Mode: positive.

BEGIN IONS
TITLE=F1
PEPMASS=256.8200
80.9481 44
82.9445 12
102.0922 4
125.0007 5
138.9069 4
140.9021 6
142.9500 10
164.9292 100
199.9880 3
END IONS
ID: Likely inorganic or metal-containing ion. Estimated probability 0.80. Retention time: 18 s.

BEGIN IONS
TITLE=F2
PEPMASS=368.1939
84.0788 6
202.1077 6 C10H15N2NaO+•
283.1443 11 C17H19N2O2+ (loss of C2H8NNaO)
284.1424 4
285.1581 4 C15H22N2NaO2+ (loss of C4H5NO)
368.1953 100 precursor
END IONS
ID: Best ion formula, uncertain: C19H27N3NaO3+. Estimated probability 0.64. Retention time: 190 s.

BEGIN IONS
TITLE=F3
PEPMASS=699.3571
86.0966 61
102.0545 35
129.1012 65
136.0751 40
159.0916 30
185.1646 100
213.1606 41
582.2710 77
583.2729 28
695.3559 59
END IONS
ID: Low-mass fragments fit 159.0916 C10H11N2+, 102.0545 C4H8NO2+, 86.0966 C5H12N+. Retention time: 225 s.

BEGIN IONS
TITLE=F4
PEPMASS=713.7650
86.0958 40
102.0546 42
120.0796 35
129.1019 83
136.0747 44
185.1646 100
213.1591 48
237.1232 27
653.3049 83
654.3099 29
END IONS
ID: Low-mass fragments fit 102.0546 C4H8NO2+, 86.0958 C5H12N+. Retention time: 228 s.

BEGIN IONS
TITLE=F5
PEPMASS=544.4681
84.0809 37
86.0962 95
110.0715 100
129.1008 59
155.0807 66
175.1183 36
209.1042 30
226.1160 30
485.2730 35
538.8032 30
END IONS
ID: Low-mass fragments fit 86.0962 C5H12N+, 84.0809 C5H10N+. Retention time: 234 s.

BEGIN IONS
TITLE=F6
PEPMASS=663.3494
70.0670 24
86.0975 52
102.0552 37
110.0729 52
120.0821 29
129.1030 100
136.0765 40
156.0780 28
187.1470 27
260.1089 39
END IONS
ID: Low-mass fragments fit 136.0765 C8H10NO+, 129.1030 C6H13N2O+, 102.0552 C4H8NO2+, 86.0975 C5H12N+. Retention time: 236 s.

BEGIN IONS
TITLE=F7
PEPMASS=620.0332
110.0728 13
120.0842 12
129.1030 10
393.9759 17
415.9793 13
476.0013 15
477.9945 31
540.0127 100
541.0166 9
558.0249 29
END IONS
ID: Likely inorganic or metal-containing ion. Estimated probability 0.80. Retention time: 236 s.

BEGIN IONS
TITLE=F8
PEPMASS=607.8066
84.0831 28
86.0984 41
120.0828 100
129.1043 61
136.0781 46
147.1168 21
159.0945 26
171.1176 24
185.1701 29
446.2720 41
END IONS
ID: Low-mass fragments fit 171.1176 C13H15+, 147.1168 C11H15+. Retention time: 239 s.

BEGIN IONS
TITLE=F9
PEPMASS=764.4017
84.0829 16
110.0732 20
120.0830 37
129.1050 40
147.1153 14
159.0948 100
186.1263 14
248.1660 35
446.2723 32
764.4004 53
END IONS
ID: Unknown. Retention time: 241 s.

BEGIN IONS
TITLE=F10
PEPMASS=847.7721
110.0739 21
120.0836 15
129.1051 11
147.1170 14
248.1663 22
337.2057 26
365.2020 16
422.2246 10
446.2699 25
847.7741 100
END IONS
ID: Low-mass fragments fit 147.1170 C11H15+. Retention time: 241 s.

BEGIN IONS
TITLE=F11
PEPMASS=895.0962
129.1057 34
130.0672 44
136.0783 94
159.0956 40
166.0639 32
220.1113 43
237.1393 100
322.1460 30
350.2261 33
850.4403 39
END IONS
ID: No annotation. Retention time: 262 s.

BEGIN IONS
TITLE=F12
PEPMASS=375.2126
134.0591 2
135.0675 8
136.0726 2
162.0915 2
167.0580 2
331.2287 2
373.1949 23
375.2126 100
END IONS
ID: Formula candidates: C17H31N2O7+ (90% of fragment height). Retention time: 283 s.

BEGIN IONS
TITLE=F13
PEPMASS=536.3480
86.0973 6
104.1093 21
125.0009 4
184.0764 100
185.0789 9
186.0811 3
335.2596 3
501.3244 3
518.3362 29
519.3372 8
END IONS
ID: Losses from the precursor: H2O to 518.3362. Low-mass fragments fit 86.0973 C5H12N+. Retention time: 313 s.

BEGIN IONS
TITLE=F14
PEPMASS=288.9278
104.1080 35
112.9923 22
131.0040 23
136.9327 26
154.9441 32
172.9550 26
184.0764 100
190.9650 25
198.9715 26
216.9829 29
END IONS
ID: Unknown. Retention time: 385 s.

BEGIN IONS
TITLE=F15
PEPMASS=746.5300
164.0108 15 C4H7NO4P+
184.0751 100 C12H10NO+
279.2721 11
361.2782 15 C26H35N+•
385.2776 13 C28H35N+•
603.5451 12
684.4988 10 C38H71NO7P+ (loss of C2H6O2)
703.4791 18 C37H70NO9P+•
704.4782 10
746.5197 16
END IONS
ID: Tentatively the lipid PC 32:2;O (C40H76NO9P, [M+H]+). Estimated probability 0.56. Retention time: 493 s.

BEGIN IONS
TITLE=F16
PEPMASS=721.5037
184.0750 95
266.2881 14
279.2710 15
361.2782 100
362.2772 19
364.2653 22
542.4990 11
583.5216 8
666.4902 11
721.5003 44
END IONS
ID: Unknown. Retention time: 536 s.

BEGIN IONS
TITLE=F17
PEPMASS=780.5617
146.9825 54
184.0746 100 C5H15NO4P+
226.9527 13
575.5086 14
597.4913 26
598.4963 11
721.4832 32 C41H70O8P+ (loss of C3H9N)
722.4960 16
723.5059 12
780.5604 43 precursor
END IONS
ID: Tentatively the lipid PC 36:5 (C44H78NO8P, [M+H]+). Estimated probability 0.57. Retention time: 615 s.

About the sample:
Sample origin: Mus musculus
Instrument: impact
Preparation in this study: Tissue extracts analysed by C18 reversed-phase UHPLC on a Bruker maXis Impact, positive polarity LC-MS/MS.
Material: cervix
Method: C18 RP-UHPLC positive maXis Impact
